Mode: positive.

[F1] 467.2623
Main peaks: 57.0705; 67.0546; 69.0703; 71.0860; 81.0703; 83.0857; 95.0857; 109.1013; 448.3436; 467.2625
Tentative formulas, best first: C25H39O8+, score 0.18. By mass alone: 109.1013 C8H13+, 95.0857 C7H11+, 83.0857 C6H11+, 81.0703 C6H9+, 71.0860 C5H11+, 69.0703 C5H9+, 67.0546 C5H7+, 57.0705 C4H9+. Observed at 485 s.

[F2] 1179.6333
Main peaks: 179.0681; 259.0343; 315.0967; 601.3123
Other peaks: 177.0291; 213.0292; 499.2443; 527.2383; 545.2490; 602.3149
Composition C56H102NaO20P2+; not identified further. Another ion of the same compound would help confirm this. Much of the strong signal is not assigned to this ion. Observed at 484 s.

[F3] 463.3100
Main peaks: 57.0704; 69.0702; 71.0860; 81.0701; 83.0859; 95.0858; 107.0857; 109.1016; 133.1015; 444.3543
By mass alone: 109.1016 C8H13+, 107.0857 C8H11+, 95.0858 C7H11+, 83.0859 C6H11+, 81.0701 C6H9+, 71.0860 C5H11+, 69.0702 C5H9+, 57.0704 C4H9+. Observed at 484 s.

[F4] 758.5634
Main peaks: 89.0599 [C4H9O2+]; 283.2633 [C18H35O2+]
Other peaks: 133.0860; 284.2662
Tentatively CCCCCCCCCCCCCCCC(=O)OCCOCCOCCOCCOCCOCCOCCOCCOCCOCCOCCO or a related isomer (C38H76O13, [M+NH4]+). Confidence 0.68. Observed at 486 s.
Chance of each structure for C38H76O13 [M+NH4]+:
CCCCCCCCCCCCCCCC(=O)OCCOCCOCCOCCOCCOCCOCCOCCOCCOCCOCCO, p=68%
something else, p=32%

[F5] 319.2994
Main peaks: 71.0860 [C5H11+]; 81.0702 [C6H9+]; 95.0857 [C7H11+]; 109.1014 [C8H13+]; 121.1013; 147.1171 [C11H15+]; 161.1329 [C12H17+]; 203.1799 [C15H23+]; 301.2890 [C22H37+ (loss of H2O)]; 319.2996 [precursor]
Ion C22H39O+, likely [M+H-H2O]+ of C22H40O2; structure open. Confidence 0.80. Observed at 487 s.

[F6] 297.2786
Main peaks: 57.0704 [C4H9+]; 69.0703 [C5H9+]; 71.0859 [C5H11+]; 81.0701 [C6H9+]; 83.0857 [C6H11+]; 95.0856 [C7H11+]; 97.1013 [C7H13+]; 121.1013; 135.1170 [C10H15+]; 247.2423 [C18H31+ (loss of CH6O2)]
A weak lead: FA 18:1 methyl ester, C19H36O2, [M+H]+. Confidence 0.65. Observed at 479 s.

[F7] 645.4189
Main peaks: 89.0600 [C4H9O2+]; 133.0862; 645.4185 [precursor]
Other peaks: 57.0703 [C4H9+]; 81.0701 [C6H9+]; 95.0859 [C7H11+]; 107.0863 [C8H11+]; 109.0647 [C7H9O+]; 119.0858 [C9H11+]; 587.4078
Tentatively CCCCCCCCCCCCCCCC(=O)OCCOCCOCCOCCOCCOCCOCCOCC(=O)O or a related isomer (C32H62O11, [M+Na]+). Another ion of the same compound would help confirm this. Confidence 0.57. Observed at 489 s.

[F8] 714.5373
Main peaks: 89.0599 [C4H9O2+]; 283.2633 [C18H35O2+]
Other peaks: 133.0860; 284.2667
[M+NH4]+ of C36H72O12; probably CCCCCCCCCCCCCCCC(=O)OCCOCCOCCOCCOCCOCCOCCOCCOCCOCCO or a near isomer. Class: Fatty Acyls. Confidence 0.73. Observed at 488 s.
Chance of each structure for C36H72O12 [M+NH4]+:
CCCCCCCCCCCCCCCC(=O)OCCOCCOCCOCCOCCOCCOCCOCCOCCOCCO, p=73%
something else, p=27%

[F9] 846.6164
Main peaks: 89.0599 [C4H9O2+]; 133.0863; 283.2632 [C18H35O2+]
Other peaks: 57.0704 [C4H9+]; 283.2943; 284.2669
[M+NH4]+ of C42H84O15; probably CCCCCCCCCCCCCCCC(=O)OCCOCCOCCOCCOCCOCCOCCOCCOCCOCCOCCOCCOCCO or a near isomer. Confidence 0.73. Observed at 483 s.
Chance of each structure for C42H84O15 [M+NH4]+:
CCCCCCCCCCCCCCCC(=O)OCCOCCOCCOCCOCCOCCOCCOCCOCCOCCOCCOCCOCCO, p=73%
something else, p=27%

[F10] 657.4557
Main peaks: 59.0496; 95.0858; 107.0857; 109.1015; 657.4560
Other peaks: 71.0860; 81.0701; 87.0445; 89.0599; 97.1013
Tentative formulas, best first: C36H65O10+, score 0.65. If right, neutral C36H64O10, [M+H]+. If C36H65O10+: main product ions: 109.1015 C8H13+, 107.0857 C8H11+, 97.1013 C7H13+, 95.0858 C7H11+, 87.0445 C4H7O2+, 81.0701 C6H9+, 71.0860 C5H11+, 59.0496 C3H7O+. Observed at 480 s.

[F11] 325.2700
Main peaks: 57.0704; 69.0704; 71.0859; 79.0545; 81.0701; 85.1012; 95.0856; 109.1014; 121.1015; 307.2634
By mass alone: 109.1014 C8H13+, 95.0856 C7H11+, 85.1012 C6H13+, 81.0701 C6H9+, 79.0545 C6H7+, 71.0859 C5H11+, 69.0704 C5H9+, 57.0704 C4H9+. Observed at 485 s.

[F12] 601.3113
Main peaks: 179.0681 [C8H12NaO3+]; 259.0344 [C8H13NaO6P+]; 315.0966 [C12H21NaO6P+]; 499.2439; 527.2388 [C24H41NaO9P+ (loss of C4H10O)]; 601.3121 [precursor]
Other peaks: 177.0291 [C4H11NaO4P+]; 213.0291 [C7H11NaO4P+]; 471.1765 [C20H33NaO9P+]; 545.2505 [C24H43NaO10P+ (loss of C4H8)]
Ion C28H51NaO10P+, likely [M+Na]+ of C28H51O10P; structure open. Confidence 0.83. Observed at 483 s.

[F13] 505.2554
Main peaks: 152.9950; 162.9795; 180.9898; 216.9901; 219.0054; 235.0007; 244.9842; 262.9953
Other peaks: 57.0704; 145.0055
Tentative formulas, best first: C24H42O9P+, score 0.75. If right, neutral C24H41O9P, [M+H]+. If C24H42O9P+: fragments: 262.9953 C8H8O8P+, 244.9842 C8H6O7P+, 235.0007 C7H8O7P+, 219.0054 C7H8O6P+, 216.9901 C7H6O6P+, 180.9898 C4H6O6P+, 162.9795 C4H4O5P+, 152.9950 C3H6O5P+, 145.0055 C5H6O3P+, 57.0704 C4H9+. Observed at 484 s.

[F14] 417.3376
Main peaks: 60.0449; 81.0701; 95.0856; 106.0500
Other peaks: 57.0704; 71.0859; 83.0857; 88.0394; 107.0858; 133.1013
By mass alone: 107.0858 C8H11+, 106.0500 C3H8NO3+, 95.0856 C7H11+, 88.0394 C3H6NO2+, 83.0857 C6H11+, 81.0701 C6H9+, 71.0859 C5H11+, 60.0449 C2H6NO+, 57.0704 C4H9+. Observed at 479 s.

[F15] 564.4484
Main peaks: 215.1283 [C11H19O4+]; 347.2074
Other peaks: 57.0705 [C4H9+]; 71.0861 [C5H11+]; 85.1015 [C6H13+]; 89.0600; 97.1015 [C7H13+]; 125.0964; 216.1314; 259.1539 [C13H23O5+]
Ion C30H62NO8+, likely [M+NH4]+ of C30H58O8; structure open. Confidence 0.78. Observed at 487 s.

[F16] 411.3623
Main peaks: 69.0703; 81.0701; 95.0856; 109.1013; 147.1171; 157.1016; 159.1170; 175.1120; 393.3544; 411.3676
By mass alone: 159.1170 C12H15+, 157.1016 C12H13+, 147.1171 C11H15+, 109.1013 C8H13+, 95.0856 C7H11+, 81.0701 C6H9+, 69.0703 C5H9+. Observed at 481 s.

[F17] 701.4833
Main peaks: 701.4844 [precursor]
Other peaks: 83.0857 [C6H11+]; 87.0444 [C4H7O2+]; 89.0598 [C4H9O2+]; 95.0856 [C7H11+]; 97.1014 [C7H13+]; 107.0855 [C8H11+]; 109.1016 [C8H13+]; 125.0965; 227.1275 [C12H19O4+]
Best ion formula, uncertain: C36H70NaO11+. Another ion of the same compound would help confirm this. Confidence 0.73. Observed at 480 s.

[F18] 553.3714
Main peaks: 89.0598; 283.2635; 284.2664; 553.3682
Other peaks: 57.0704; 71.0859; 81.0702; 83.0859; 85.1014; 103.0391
By mass alone: 103.0391 C4H7O3+, 89.0598 C4H9O2+, 85.1014 C6H13+, 83.0859 C6H11+, 81.0702 C6H9+, 71.0859 C5H11+, 57.0704 C4H9+. Commonly read as 89.0598 (polyethylene glycol unit), though other structures fit. Observed at 489 s.

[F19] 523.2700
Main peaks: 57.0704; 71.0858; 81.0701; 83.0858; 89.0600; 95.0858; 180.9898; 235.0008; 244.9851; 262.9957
By mass alone: 95.0858 C7H11+, 89.0600 C4H9O2+, 83.0858 C6H11+, 81.0701 C6H9+, 71.0858 C5H11+, 57.0704 C4H9+. Commonly read as 89.0600 (polyethylene glycol unit), though other structures fit. Observed at 485 s.

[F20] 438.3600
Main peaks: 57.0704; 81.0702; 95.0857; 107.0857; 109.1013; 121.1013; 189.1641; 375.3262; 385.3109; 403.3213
By mass alone: 109.1013 C8H13+, 107.0857 C8H11+, 95.0857 C7H11+, 81.0702 C6H9+, 57.0704 C4H9+. Observed at 489 s.

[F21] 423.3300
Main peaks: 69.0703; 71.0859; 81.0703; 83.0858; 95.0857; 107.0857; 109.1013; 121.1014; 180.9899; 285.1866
By mass alone: 109.1013 C8H13+, 107.0857 C8H11+, 95.0857 C7H11+, 83.0858 C6H11+, 81.0703 C6H9+, 71.0859 C5H11+, 69.0703 C5H9+. Observed at 487 s.

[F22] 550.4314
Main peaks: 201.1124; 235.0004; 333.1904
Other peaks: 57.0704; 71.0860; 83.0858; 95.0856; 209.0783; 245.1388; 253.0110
Tentative formulas, best first: C29H60NO8+, score 0.20. By mass alone: 95.0856 C7H11+, 83.0858 C6H11+, 71.0860 C5H11+, 57.0704 C4H9+. Observed at 481 s.

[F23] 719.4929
Main peaks: 719.4915 [precursor]
Other peaks: 81.0702 [C6H9+]; 95.0855 [C7H11+]; 107.0854 [C8H11+]; 121.1011; 123.0808 [C8H11O+]; 125.0960; 163.1130; 463.2505 [C20H40NaO10+]; 465.7870
Tentatively CCCCCCCCCCCCCCCC(=O)OCCOCCOCCOCCOCCOCCOCCOCCOCCOCCO or a related isomer (C36H72O12, [M+Na]+). Class: Fatty Acyls. Another ion of the same compound would help confirm this. Confidence 0.67. Observed at 488 s.

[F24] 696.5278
Main peaks: 57.0704 [C4H9+]; 71.0859 [C5H11+]; 215.1282 [C11H19O4+]
Other peaks: 85.1012 [C6H13+]; 89.0599 [C4H9O2+]; 97.1014 [C7H13+]; 125.0963; 133.0861; 259.1531; 303.1807 [C15H27O6+]
Ion C36H74NO11+, likely [M+NH4]+ of C36H70O11; structure open. Confidence 0.78. Observed at 480 s.
Chance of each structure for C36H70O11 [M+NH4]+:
CCCCCCCCCCCCCOCCOCCOCCOCCOCCOCCOCCOC(=O)CCCCCCCC(=O)O (in silico), p=12%
something else, p=88%

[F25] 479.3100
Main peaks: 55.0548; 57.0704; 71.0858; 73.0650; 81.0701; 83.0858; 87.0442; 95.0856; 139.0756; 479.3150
Tentative formulas, best first: C26H43N2O6+, score 0.14. By mass alone: 95.0856 C7H11+, 87.0442 C4H7O2+, 83.0858 C6H11+, 81.0701 C6H9+, 73.0650 C4H9O+, 71.0858 C5H11+, 57.0704 C4H9+, 55.0548 C4H7+. Observed at 481 s.

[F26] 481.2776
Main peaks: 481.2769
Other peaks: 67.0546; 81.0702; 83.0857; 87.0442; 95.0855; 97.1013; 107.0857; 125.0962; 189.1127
Tentative formulas, best first: C24H42NaO8+, score 0.20; C26H41O8+, score 0.13. By mass alone: 107.0857 C8H11+, 97.1013 C7H13+, 95.0855 C7H11+, 87.0442 C4H7O2+, 83.0857 C6H11+, 81.0702 C6H9+, 67.0546 C5H7+. Observed at 484 s.

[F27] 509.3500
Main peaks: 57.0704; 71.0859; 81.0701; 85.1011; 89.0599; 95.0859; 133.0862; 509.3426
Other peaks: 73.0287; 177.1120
Tentative formulas, best first: C26H53O7S+, score 0.27. By mass alone: 95.0859 C7H11+, 89.0599 C4H9O2+, 85.1011 C6H13+, 81.0701 C6H9+, 73.0287 C3H5O2+, 71.0859 C5H11+, 57.0704 C4H9+. Commonly read as 89.0599 (polyethylene glycol unit), though other structures fit. Observed at 479 s.

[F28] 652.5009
Main peaks: 215.1283 [C11H19O4+]
Other peaks: 57.0704 [C4H9+]; 71.0859 [C5H11+]; 85.1016 [C6H13+]; 89.0599; 97.1014 [C7H13+]; 125.0960; 133.0861; 259.1549 [C13H23O5+]; 303.1802 [C15H27O6+]
Best ion formula, uncertain: C34H70NO10+. Confidence 0.56. Observed at 482 s.

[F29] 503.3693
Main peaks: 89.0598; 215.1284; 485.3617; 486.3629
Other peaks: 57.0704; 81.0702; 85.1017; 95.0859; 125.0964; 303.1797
Tentative formulas, best first: C29H52NaO5+, score 0.13. By mass alone: 95.0859 C7H11+, 89.0598 C4H9O2+, 85.1017 C6H13+, 81.0702 C6H9+, 57.0704 C4H9+. Commonly read as 89.0598 (polyethylene glycol unit), though other structures fit. Observed at 490 s.

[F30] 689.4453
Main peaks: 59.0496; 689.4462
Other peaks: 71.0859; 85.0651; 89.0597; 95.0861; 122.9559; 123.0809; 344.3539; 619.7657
By mass alone: 123.0809 C8H11O+, 95.0861 C7H11+, 89.0597 C4H9O2+, 85.0651 C5H9O+, 71.0859 C5H11+, 59.0496 C3H7O+. Commonly read as 89.0597 (polyethylene glycol unit), though other structures fit. Observed at 487 s.

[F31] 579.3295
Main peaks: 152.9948 [C3H6O5P+]; 162.9792 [C4H4O5P+]; 180.9898 [C4H6O6P+]; 219.0055 [C7H8O6P+]; 235.0004 [C7H8O7P+]; 244.9846 [C8H6O7P+]; 262.9952 [C8H8O8P+]; 319.0578
Other peaks: 216.9899 [C7H6O6P+]; 237.0525 [C8H14O6P+]
Best ion formula, uncertain: C28H52O10P+. Confidence 0.67. Observed at 483 s.

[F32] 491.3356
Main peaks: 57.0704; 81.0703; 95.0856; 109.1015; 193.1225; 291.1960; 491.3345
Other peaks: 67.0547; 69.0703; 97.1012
Tentative formulas, best first: C29H47O6+, score 0.83. If C29H47O6+: peaks explained: 291.1960 C18H27O3+, 193.1225 C12H17O2+, 109.1015 C8H13+, 97.1012 C7H13+, 95.0856 C7H11+, 81.0703 C6H9+, 69.0703 C5H9+, 67.0547 C5H7+, 57.0704 C4H9+. Observed at 488 s.

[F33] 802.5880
Main peaks: 89.0599 [C4H9O2+]; 283.2632 [C18H35O2+]
Other peaks: 133.0862; 284.2660
[M+NH4]+ of C40H80O14; probably CCCCCCCCCCCCCCCC(=O)OCCOCCOCCOCCOCCOCCOCCOCCOCCOCCOCCOCCO or a near isomer. Confidence 0.72. Observed at 485 s.
Chance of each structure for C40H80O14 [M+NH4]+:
CCCCCCCCCCCCCCCC(=O)OCCOCCOCCOCCOCCOCCOCCOCCOCCOCCOCCOCCO, p=72%
something else, p=28%

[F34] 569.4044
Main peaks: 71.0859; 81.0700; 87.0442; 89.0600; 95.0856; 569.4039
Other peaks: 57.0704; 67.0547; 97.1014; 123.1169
By mass alone: 123.1169 C9H15+, 97.1014 C7H13+, 95.0856 C7H11+, 89.0600 C4H9O2+, 87.0442 C4H7O2+, 81.0700 C6H9+, 71.0859 C5H11+, 67.0547 C5H7+, 57.0704 C4H9+. Commonly read as 89.0600 (polyethylene glycol unit), though other structures fit. Observed at 482 s.

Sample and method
Source: Homo sapiens
Instrument: Q Exactive
Preparation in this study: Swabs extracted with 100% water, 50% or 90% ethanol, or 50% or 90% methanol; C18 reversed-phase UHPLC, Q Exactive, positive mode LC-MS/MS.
Extract: 90% methanol
Method: C18 RP-UHPLC Q Exactive positive
Material: feces
Swab type: S3
Title: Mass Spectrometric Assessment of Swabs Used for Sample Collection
